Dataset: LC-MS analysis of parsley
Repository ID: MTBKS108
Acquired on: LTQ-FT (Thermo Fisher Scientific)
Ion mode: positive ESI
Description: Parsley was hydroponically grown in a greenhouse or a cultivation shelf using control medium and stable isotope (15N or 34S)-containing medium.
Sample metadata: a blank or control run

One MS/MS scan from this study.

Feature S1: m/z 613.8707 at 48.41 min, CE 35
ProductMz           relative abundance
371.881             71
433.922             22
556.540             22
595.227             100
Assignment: Reads as inorganic or metal-containing ion. The spectrum may be mixed.
